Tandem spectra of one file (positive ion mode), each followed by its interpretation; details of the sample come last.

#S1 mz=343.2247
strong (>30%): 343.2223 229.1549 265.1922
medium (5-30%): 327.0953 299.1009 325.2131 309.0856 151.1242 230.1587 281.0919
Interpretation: Ion formula probably C17H31N2O5+. Confidence 0.76. Eluted at 3.5 min.
Assigned peaks: 151.1242: C9H15N2+ (loss of C8H16O5) | 229.1549: C11H21N2O3+ (loss of C6H10O2) | 265.1922: C15H25N2O2+ (loss of C2H6O3) | 325.2131: C17H29N2O4+ (loss of H2O) | 343.2223: precursor

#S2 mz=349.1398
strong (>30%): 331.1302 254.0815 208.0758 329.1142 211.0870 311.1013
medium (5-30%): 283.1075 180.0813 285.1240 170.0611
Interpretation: C17H21N2O6+; most likely C17H20N2O6 as [M+H]+. No structure assigned. Confidence 0.72. Eluted at 2.9 min.
Assigned peaks: 170.0611: C11H8NO+ (loss of C6H13NO5) | 180.0813: C13H10N+ (loss of C4H11NO6) | 208.0758: C14H10NO+ (loss of C3H11NO5) | 211.0870: C13H11N2O+ (loss of C4H10O5) | 254.0815: C15H12NO3+ (loss of C2H9NO3) | 283.1075: C16H15N2O3+ (loss of CH6O3) | 285.1240: C16H17N2O3+ (loss of CH2O2 + H2O) | 331.1302: C17H19N2O5+ (loss of H2O)

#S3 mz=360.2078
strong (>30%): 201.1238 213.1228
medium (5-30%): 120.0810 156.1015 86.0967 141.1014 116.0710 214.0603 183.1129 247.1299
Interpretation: Fragments with one fitting formula: 120.0810 C8H10N+, 116.0710 C5H10NO2+, 86.0967 C5H12N+. Commonly read as 120.0810 (phenylalanine immonium), 86.0967 (leucine or isoleucine immonium), though other structures fit. No confident formula. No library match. Eluted at 3.4 min.

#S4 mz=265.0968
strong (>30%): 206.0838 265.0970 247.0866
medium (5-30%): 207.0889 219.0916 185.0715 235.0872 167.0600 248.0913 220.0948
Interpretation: [M+H]+ of C16H12N2O2, probably Perlolyrine, OCc1ccc(-c2nccc3c2[nH]c2ccccc23)o1. Confidence 0.74. Eluted at 3.9 min.
Assigned peaks: 185.0715: C11H9N2O+ (loss of C5H4O) | 206.0838: C14H10N2+• | 219.0916: C15H11N2+ (loss of CH2O2) | 235.0872: C15H11N2O+ (loss of CH2O) | 247.0866: C16H11N2O+ (loss of H2O) | 265.0970: precursor
Candidates for C16H12N2O2 [M+H]+, with the chance of each: Perlolyrine, OCc1ccc(-c2nccc3c2[nH]c2ccccc23)o1 (0.74) | other (0.26)

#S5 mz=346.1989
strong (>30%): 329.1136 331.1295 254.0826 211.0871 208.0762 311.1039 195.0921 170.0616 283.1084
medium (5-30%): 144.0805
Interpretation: Likely calcium adduct ion: CaC15H34N2O2S+. Confidence 0.65. Eluted at 2.9 min.

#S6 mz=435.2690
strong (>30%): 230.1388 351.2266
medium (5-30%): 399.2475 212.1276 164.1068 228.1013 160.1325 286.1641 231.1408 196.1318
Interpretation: Losses from the precursor: 2 H2O to 399.2475. No confident formula. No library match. Eluted at 4.2 min.

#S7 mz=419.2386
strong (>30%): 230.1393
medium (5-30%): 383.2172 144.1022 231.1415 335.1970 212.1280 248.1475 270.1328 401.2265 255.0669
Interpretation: C19H35N2O8+; most likely C19H34N2O8 as [M+H]+. No structure assigned. Class: Carboxylic acids and derivatives. Confidence 0.80. Eluted at 3.6 min.
Assigned peaks: 144.1022: C7H14NO2+ | 212.1280: C11H18NO3+ | 230.1393: C11H20NO4+ (loss of C8H15NO4) | 335.1970: C18H27N2O4+ (loss of CH8O4)

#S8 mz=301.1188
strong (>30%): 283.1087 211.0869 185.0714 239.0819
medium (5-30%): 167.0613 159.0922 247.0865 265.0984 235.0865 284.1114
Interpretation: [M+H]+ of C16H16N2O4; best candidate, uncertain: 3,4,5-trihydroxy-1-(9H-pyrido[3,4-b]indol-1-yl)pentan-1-one, O=C(CC(O)C(O)CO)c1nccc2c1[nH]c1ccccc12. Confidence 0.53. Eluted at 3.2 min.
Assigned peaks: 159.0922: C10H11N2+ (loss of C6H6O4) | 167.0613: C11H7N2+ (loss of C5H10O4) | 185.0714: C11H9N2O+ (loss of C5H8O3) | 211.0869: C13H11N2O+ (loss of C3H6O3) | 235.0865: C15H11N2O+ (loss of CH6O3) | 239.0819: C14H11N2O2+ (loss of C2H6O2) | 247.0865: C16H11N2O+ (loss of 3 H2O) | 265.0984: C16H13N2O2+ (loss of 2 H2O) | 283.1087: C16H15N2O3+ (loss of H2O)
Candidates for C16H16N2O4 [M+H]+, with the chance of each: 3,4,5-trihydroxy-1-(9H-pyrido[3,4-b]indol-1-yl)pentan-1-one, O=C(CC(O)C(O)CO)c1nccc2c1[nH]c1ccccc12 (0.53) | other (0.47)

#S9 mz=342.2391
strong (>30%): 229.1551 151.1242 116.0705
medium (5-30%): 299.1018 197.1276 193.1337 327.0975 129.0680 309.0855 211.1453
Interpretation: C17H32N3O4+; most likely C17H31N3O4 as [M+H]+. No structure assigned. Confidence 0.89. Eluted at 3.5 min.
Assigned peaks: 116.0705: C5H10NO2+ | 151.1242: C9H15N2+ (loss of C8H17NO4) | 193.1337: C11H17N2O+ (loss of C6H15NO3) | 211.1453: C11H19N2O2+ (loss of C6H13NO2) | 229.1551: C11H21N2O3+ (loss of C6H11NO)
Candidates for C17H31N3O4 [M+H]+, with the chance of each: diprotin A, CCC(C)C(N)C(=O)N1CCCC1C(=O)NC(C(=O)O)C(C)CC (0.30) | Leu-Pro-Ile, CCC(C)C(NC(=O)C1CCCN1C(=O)C(N)CC(C)C)C(=O)O (0.07) | Ile-Pro-Leu, CCC(C)C(N)C(=O)N1CCCC1C(=O)NC(CC(C)C)C(=O)O (0.05) | other (0.58)

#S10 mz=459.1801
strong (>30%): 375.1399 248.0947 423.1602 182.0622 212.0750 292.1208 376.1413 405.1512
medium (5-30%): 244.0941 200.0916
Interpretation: Losses from the precursor: 2 H2O to 423.1602, 3 H2O to 405.1512. Ranked ion formulas (unconfirmed): C20H31N2O8S+ (score 0.15, explains 93%). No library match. Eluted at 3.0 min.

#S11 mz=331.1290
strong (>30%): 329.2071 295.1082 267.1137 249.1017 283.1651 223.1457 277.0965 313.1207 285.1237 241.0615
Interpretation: C17H19N2O5+; most likely C17H18N2O5 as [M+H]+. No structure assigned. Confidence 0.94. Eluted at 3.2 min.
Assigned peaks: 241.0615: C13H9N2O3+ (loss of C4H10O2) | 249.1017: C13H15NO4+• | 267.1137: C16H15N2O2+ (loss of CH2O2 + H2O) | 277.0965: C14H15NO5+• | 285.1237: C16H17N2O3+ (loss of CH2O2) | 295.1082: C17H15N2O3+ (loss of 2 H2O) | 313.1207: C17H17N2O4+ (loss of H2O)

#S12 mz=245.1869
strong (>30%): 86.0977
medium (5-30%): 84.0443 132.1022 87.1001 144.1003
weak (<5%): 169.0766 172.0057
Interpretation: [M+H]+ of C12H24N2O3; probably Leucylleucine, CC(C)CC(N)C(=O)NC(CC(C)C)C(=O)O or a near isomer. Confidence 0.78. Eluted at 3.0 min.
Assigned peaks: 84.0443: C4H6NO+ (loss of C8H19NO2) | 86.0977: C5H12N+ (loss of C7H13NO3) | 132.1022: C6H14NO2+ (loss of C6H11NO)
Candidates for C12H24N2O3 [M+H]+, with the chance of each: Leucylleucine, CC(C)CC(N)C(=O)NC(CC(C)C)C(=O)O (0.11) | H-Leu-Ile-OH, CCC(C)C(NC(=O)C(N)CC(C)C)C(=O)O (0.11) | H-Ile-Leu-OH, CCC(C)C(N)C(=O)NC(CC(C)C)C(=O)O (0.06) | Isoleucylisoleucine, CCC(C)C(N)C(=O)NC(C(=O)O)C(C)CC (0.03) | other (0.69)

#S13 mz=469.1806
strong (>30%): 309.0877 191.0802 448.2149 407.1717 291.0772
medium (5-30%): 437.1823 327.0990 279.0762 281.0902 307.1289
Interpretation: Ion formula probably C21H29N2O10+. A better scan would help confirm this. Confidence 0.72. Eluted at 3.8 min.
Assigned peaks: 279.0762: C13H13NO6+• | 281.0902: C13H15NO6+• | 307.1289: C15H19N2O5+ (loss of C6H10O5) | 309.0877: C14H15NO7+•

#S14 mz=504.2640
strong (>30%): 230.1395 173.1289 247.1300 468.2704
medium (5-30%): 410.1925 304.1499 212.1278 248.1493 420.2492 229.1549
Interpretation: No confident formula. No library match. Eluted at 3.5 min.

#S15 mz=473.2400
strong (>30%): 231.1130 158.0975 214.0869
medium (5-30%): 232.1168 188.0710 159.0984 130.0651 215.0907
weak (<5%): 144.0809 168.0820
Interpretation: Fragments with one fitting formula: 158.0975 C11H12N+, 130.0651 C9H8N+. No confident formula. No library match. Eluted at 2.6 min.

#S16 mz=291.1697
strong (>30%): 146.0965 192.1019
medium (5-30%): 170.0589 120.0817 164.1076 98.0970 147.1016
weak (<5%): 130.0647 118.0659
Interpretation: C16H23N2O3+; most likely C16H22N2O3 as [M+H]+. No structure assigned. Confidence 0.85. Eluted at 3.7 min.
Assigned peaks: 98.0970: C6H12N+ (loss of C10H11NO3) | 118.0659: C8H8N+ (loss of C8H15NO3) | 120.0817: C8H10N+ (loss of C8H13NO3) | 146.0965: C10H12N+ (loss of C6H11NO3) | 164.1076: C10H14NO+ (loss of C6H9NO2) | 192.1019: C11H14NO2+ (loss of C5H9NO)

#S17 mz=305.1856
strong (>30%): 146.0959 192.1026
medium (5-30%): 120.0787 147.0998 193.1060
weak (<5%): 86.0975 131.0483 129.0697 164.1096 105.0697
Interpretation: Ion formula probably C17H25N2O3+. A better scan would help confirm this. Eluted at 4.1 min.

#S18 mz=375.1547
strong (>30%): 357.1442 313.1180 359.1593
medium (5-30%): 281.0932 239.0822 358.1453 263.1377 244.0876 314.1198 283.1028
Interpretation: C19H23N2O6+; most likely C19H22N2O6 as [M+H]+. No structure assigned. A better scan would help confirm this. Confidence 0.76. Eluted at 3.8 min.
Assigned peaks: 239.0822: C14H11N2O2+ (loss of C5H12O4) | 281.0932: C16H13N2O3+ (loss of C3H10O3) | 313.1180: C17H17N2O4+ (loss of C2H6O2) | 357.1442: C19H21N2O5+ (loss of H2O)

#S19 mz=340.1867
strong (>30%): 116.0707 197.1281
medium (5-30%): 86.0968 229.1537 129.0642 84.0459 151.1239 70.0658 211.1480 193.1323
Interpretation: C16H26N3O5+; most likely C16H25N3O5 as [M+H]+. No structure assigned. Confidence 0.81. Eluted at 3.6 min.
Assigned peaks: 70.0658: C4H8N+ | 86.0968: C5H12N+ | 116.0707: C5H10NO2+ | 151.1239: C9H15N2+ (loss of C7H11NO5)
Candidates for C16H25N3O5 [M+H]+, with the chance of each: CCC(C)C(NC(=O)C1CCC(=O)N1)C(=O)N1CCCC1C(=O)O (0.06) | CC(C)CC(NC(=O)C1CCC(=O)N1)C(=O)N1CCCC1C(=O)O (0.05) | other (0.89)

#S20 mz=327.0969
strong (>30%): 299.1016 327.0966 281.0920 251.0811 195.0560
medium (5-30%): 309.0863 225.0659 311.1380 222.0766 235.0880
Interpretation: Losses from the precursor: H2O to 309.0863, CO to 299.1016, CH2O2 to 281.0920, C5H8O4 to 195.0560. No confident formula. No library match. Eluted at 4.0 min.

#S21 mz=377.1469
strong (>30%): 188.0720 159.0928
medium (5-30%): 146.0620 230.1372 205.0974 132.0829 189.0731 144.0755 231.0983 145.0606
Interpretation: [M+H]+ of C17H20N4O6; probably NC(CC(=O)O)C(=O)NCC(=O)NC(Cc1c[nH]c2ccccc12)C(=O)O or a near isomer. Confidence 0.71. Eluted at 2.3 min.
Assigned peaks: 145.0606: C5H9N2O3+ | 159.0928: C10H11N2+ | 188.0720: C11H10NO2+ (loss of C6H11N3O4) | 205.0974: C11H13N2O2+ (loss of C6H8N2O4) | 231.0983: C9H15N2O5+ (loss of C8H6N2O)
Candidates for C17H20N4O6 [M+H]+, with the chance of each: NC(CC(=O)O)C(=O)NCC(=O)NC(Cc1c[nH]c2ccccc12)C(=O)O (0.71) | NCC(=O)NC(CC(=O)O)C(=O)NC(Cc1c[nH]c2ccccc12)C(=O)O (0.04) | other (0.25)

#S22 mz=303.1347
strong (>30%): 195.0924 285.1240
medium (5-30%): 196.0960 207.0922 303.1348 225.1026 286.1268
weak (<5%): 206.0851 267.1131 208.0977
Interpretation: [M+H]+ of C16H18N2O4; best candidate, uncertain: Aspergillspin B, OCC(O)C(O)CC(O)c1nccc2c1[nH]c1ccccc12. Confidence 0.63. Eluted at 2.7 min.
Assigned peaks: 195.0924: C13H11N2+ (loss of C3H8O4) | 207.0922: C14H11N2+ (loss of C2H8O4) | 225.1026: C14H13N2O+ (loss of C2H6O3) | 285.1240: C16H17N2O3+ (loss of H2O) | 303.1348: precursor
Candidates for C16H18N2O4 [M+H]+, with the chance of each: Aspergillspin B, OCC(O)C(O)CC(O)c1nccc2c1[nH]c1ccccc12 (0.63) | other (0.37)

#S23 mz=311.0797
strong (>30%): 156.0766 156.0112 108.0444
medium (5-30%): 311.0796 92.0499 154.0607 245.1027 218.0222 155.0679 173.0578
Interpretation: [M+H]+ of C12H14N4O4S, probably Sulfadimethoxine, COc1cc(NS(=O)(=O)c2ccc(N)cc2)nc(OC)n1. Confidence 0.79. Eluted at 4.4 min.
Assigned peaks: 92.0499: C6H6N+ (*c1ccc(N)cc1) | 108.0444: C6H6NO+ | 156.0766: C6H10N3O2+ (*Nc1cc(OC)nc(OC)n1) | 311.0796: precursor
Candidates for C12H14N4O4S [M+H]+, with the chance of each: Sulfadimethoxine, COc1cc(NS(=O)(=O)c2ccc(N)cc2)nc(OC)n1 (0.79) | sulphamoprine, COc1cc(OC)nc(NS(=O)(=O)c2ccc(N)cc2)n1 (0.09) | Sulfadoxine, COc1ncnc(NS(=O)(=O)c2ccc(N)cc2)c1OC (0.05) | other (0.07)

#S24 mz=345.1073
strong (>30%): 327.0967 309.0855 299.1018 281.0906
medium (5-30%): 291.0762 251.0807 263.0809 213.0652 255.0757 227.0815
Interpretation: C17H17N2O6+; most likely C17H16N2O6 as [M+H]+. No structure assigned. Eluted at 4.0 min.

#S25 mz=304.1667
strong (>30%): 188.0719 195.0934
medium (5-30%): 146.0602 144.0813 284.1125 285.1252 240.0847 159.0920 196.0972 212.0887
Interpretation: [M+H]+ of C16H21N3O3; a weak lead is Val-trp, CC(C)C(N)C(=O)NC(Cc1c[nH]c2ccccc12)C(=O)O or something close to it. Class: Carboxylic acids and derivatives. Confidence 0.69. Eluted at 2.9 min.
Assigned peaks: 144.0813: C10H10N+ (loss of C6H12N2O3) | 146.0602: C9H8NO+ (loss of C7H14N2O2) | 159.0920: C10H11N2+ (loss of C6H11NO3) | 188.0719: C11H10NO2+ (loss of C5H12N2O) | 195.0934: C13H11N2+ (loss of C3H11NO3)
Candidates, with the chance of each: Val-trp, CC(C)C(N)C(=O)NC(Cc1c[nH]c2ccccc12)C(=O)O as [M+H]+ (0.34) | 2-(2-aminopentanoylamino)-3-(1H-indol-3-yl)propanoic acid, CCCC(N)C(=O)NC(Cc1c[nH]c2ccccc12)C(=O)O as [M+H]+ (0.06) | CC(=O)C=C(C)NC(Cc1c[nH]c2ccccc12)C(=O)O as [M+NH4]+ (0.04) | other (0.56)

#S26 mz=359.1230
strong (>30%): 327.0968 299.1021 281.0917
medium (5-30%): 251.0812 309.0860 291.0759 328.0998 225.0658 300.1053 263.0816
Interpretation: C18H19N2O6+; most likely C18H18N2O6 as [M+H]+. No structure assigned. Eluted at 4.0 min.

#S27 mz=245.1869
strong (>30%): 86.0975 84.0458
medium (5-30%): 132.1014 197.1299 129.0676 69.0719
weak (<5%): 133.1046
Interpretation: [M+H]+ of C12H24N2O3; probably Leucylleucine, CC(C)CC(N)C(=O)NC(CC(C)C)C(=O)O or a near isomer. Confidence 0.78. Eluted at 2.4 min.
Assigned peaks: 86.0975: C5H12N+ (loss of C7H13NO3) | 197.1299: C10H17N2O2+ (loss of C2H8O)
Candidates for C12H24N2O3 [M+H]+, with the chance of each: Leucylleucine, CC(C)CC(N)C(=O)NC(CC(C)C)C(=O)O (0.15) | H-Leu-Ile-OH, CCC(C)C(NC(=O)C(N)CC(C)C)C(=O)O (0.11) | H-Ile-Leu-OH, CCC(C)C(N)C(=O)NC(CC(C)C)C(=O)O (0.06) | Isoleucylisoleucine, CCC(C)C(N)C(=O)NC(C(=O)O)C(C)CC (0.03) | other (0.65)

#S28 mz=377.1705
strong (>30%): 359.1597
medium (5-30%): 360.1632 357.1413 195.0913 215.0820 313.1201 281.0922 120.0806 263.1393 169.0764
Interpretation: C19H25N2O6+; most likely C19H24N2O6 as [M+H]+. No structure assigned. Eluted at 3.9 min.

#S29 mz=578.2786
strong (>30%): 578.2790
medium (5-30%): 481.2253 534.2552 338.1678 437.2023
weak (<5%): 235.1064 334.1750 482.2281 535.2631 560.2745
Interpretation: C25H41N5NaO9+; most likely C25H41N5O9 as [M+Na]+. No structure assigned. Confidence 0.91. Eluted at 3.1 min.
Assigned peaks: 235.1064: C10H16N2NaO3+ | 437.2023: C18H30N4NaO7+ (loss of C7H11NO2) | 534.2552: C23H37N5NaO8+ (loss of C2H4O) | 560.2745: C25H39N5NaO8+ (loss of H2O) | 578.2790: precursor

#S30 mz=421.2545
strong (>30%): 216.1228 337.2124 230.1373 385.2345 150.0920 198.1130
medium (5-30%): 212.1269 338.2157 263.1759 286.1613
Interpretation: Ion formula probably C19H37N2O8+. Confidence 0.50. Eluted at 3.9 min.
Assigned peaks: 150.0920: C9H12NO+ | 198.1130: C10H16NO3+ | 337.2124: C18H29N2O4+ (loss of CH8O4) | 385.2345: C19H33N2O6+ (loss of 2 H2O)
Candidates for C19H36N2O8 [M+H]+, with the chance of each: CCOC(=O)C(CC(C)C)NC(=O)C(NCC(=O)C(O)C(O)C(O)CO)C(C)C (in silico) (0.11) | other (0.89)

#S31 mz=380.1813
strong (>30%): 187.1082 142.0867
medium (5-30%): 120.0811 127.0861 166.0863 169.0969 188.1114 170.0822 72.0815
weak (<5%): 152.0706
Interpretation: [M+H]+ of C18H25N3O6; a weak lead is Asp-Val-Phe, CC(C)C(NC(=O)C(N)CC(=O)O)C(=O)NC(Cc1ccccc1)C(=O)O or something close to it. Confidence 0.70. Eluted at 3.3 min.
Assigned peaks: 72.0815: C4H10N+ | 120.0811: C8H10N+ | 142.0867: C7H12NO2+ | 152.0706: C8H10NO2+ | 166.0863: C9H12NO2+ | 170.0822: C8H12NO3+ | 187.1082: C8H15N2O3+ (loss of C10H11NO3)
Candidates for C18H25N3O6 [M+H]+, with the chance of each: Asp-Val-Phe, CC(C)C(NC(=O)C(N)CC(=O)O)C(=O)NC(Cc1ccccc1)C(=O)O (0.70) | other (0.30)

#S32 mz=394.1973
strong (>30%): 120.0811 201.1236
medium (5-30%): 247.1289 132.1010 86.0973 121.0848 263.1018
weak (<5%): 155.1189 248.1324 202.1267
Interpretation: C19H28N3O6+; most likely C19H27N3O6 as [M+H]+. No structure assigned. Confidence 0.96. Eluted at 3.6 min.
Assigned peaks: 86.0973: C5H12N+ | 120.0811: C8H10N+ | 155.1189: C8H15N2O+ | 201.1236: C9H17N2O3+ (loss of C10H11NO3) | 247.1289: C10H19N2O5+ (loss of C9H9NO)
Candidates for C19H27N3O6 [M+H]+, with the chance of each: Phe-Asp-Ile, CCC(C)C(NC(=O)C(CC(=O)O)NC(=O)C(N)Cc1ccccc1)C(=O)O (0.19) | Phe-Asp-Leu, CC(C)CC(NC(=O)C(CC(=O)O)NC(=O)C(N)Cc1ccccc1)C(=O)O (0.13) | other (0.68)

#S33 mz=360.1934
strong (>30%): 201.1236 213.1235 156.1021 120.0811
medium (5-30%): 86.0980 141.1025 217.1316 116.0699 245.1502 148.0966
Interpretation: [M+H]+ of C19H25N3O4; probably Phe-Pro-Pro, NC(Cc1ccccc1)C(=O)N1CCCC1C(=O)N1CCCC1C(=O)O or a near isomer. Confidence 0.75. Eluted at 3.5 min.
Assigned peaks: 120.0811: C8H10N+ | 141.1025: C7H13N2O+ | 148.0966: C6H14NO3+ | 156.1021: C8H14NO2+ | 201.1236: C9H17N2O3+ (loss of C10H9NO) | 213.1235: C10H17N2O3+ (loss of C9H9NO) | 245.1502: C11H21N2O4+ (loss of C8H5N)
Candidates for C19H25N3O4 [M+H]+, with the chance of each: Phe-Pro-Pro, NC(Cc1ccccc1)C(=O)N1CCCC1C(=O)N1CCCC1C(=O)O (0.75) | other (0.25)

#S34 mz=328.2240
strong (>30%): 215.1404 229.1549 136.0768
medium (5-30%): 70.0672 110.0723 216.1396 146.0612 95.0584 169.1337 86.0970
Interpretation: [M+H]+ of C16H29N3O4; a weak lead is CCC(C)C(NC(=O)C1CCCN1C(=O)C(N)C(C)C)C(=O)O or something close to it. Confidence 0.52. Eluted at 3.0 min.
Assigned peaks: 86.0970: C5H12N+ | 110.0723: C5H8N3+ | 136.0768: C8H10NO+ (loss of C8H20N2O3) | 146.0612: C9H8NO+ (loss of C7H22N2O3) | 169.1337: C9H17N2O+ (loss of C7H13NO3) | 215.1404: C10H19N2O3+ (loss of C6H11NO) | 216.1396: C14H18NO+ (loss of C2H12N2O3) | 229.1549: C11H21N2O3+ (loss of C5H9NO)
Candidates for C16H29N3O4 [M+H]+, with the chance of each: CCC(C)C(NC(=O)C1CCCN1C(=O)C(N)C(C)C)C(=O)O (0.32) | Diprotin B, CC(C)CC(NC(=O)C1CCCN1C(=O)C(N)C(C)C)C(=O)O (0.21) | Ile-Pro-Val, CCC(C)C(N)C(=O)N1CCCC1C(=O)NC(C(=O)O)C(C)C (0.04) | other (0.43)

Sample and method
Source given for the study: food metagenome
MS platform: maXis
Study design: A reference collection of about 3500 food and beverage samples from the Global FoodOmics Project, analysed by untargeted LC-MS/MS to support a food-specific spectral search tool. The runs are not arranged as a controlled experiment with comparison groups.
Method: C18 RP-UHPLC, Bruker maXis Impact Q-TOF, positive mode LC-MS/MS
Material: food and beverage
Extract: ethanol
Title: Global Foodomics dataset 3500
Repository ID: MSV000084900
